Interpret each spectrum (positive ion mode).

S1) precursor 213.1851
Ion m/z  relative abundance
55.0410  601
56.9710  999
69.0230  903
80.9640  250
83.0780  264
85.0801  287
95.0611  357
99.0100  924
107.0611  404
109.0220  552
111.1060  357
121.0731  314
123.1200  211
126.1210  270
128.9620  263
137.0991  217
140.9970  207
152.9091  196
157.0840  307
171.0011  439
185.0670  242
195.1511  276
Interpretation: Best ion formula, uncertain: C13H25O2+. Some main peaks are unassigned, so the spectrum may be mixed. It comes off at 3530 s.

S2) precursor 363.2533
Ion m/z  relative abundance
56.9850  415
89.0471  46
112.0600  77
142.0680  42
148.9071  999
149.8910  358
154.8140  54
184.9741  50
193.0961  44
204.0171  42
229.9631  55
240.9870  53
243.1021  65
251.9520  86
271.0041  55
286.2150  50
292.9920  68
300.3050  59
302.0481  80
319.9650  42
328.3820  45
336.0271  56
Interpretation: Ion formula C22H35O4+; adduct and structure open. This scan alone may not settle the call. Some main peaks are unassigned, so the spectrum may be mixed. It comes off at 3530 s.

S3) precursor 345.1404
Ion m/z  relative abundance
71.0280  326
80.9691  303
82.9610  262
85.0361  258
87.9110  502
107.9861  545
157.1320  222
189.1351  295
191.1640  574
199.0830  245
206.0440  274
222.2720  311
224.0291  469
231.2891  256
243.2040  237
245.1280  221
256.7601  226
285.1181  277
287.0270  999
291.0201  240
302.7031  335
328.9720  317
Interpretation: Precursor loses C2H4O2 to 285.1181, C6H10O4 to 199.0830. It comes off at 3530 s.

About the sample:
Sample origin: Homo sapiens
Acquired on: Orbitrap Eclipse
Material: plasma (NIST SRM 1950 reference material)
Method: MS/MS in quadrupole linear ion trap
Project: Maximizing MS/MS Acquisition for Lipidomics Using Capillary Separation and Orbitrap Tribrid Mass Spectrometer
Tags: lipidomics, nanoLC, tribrid instrument
Accession: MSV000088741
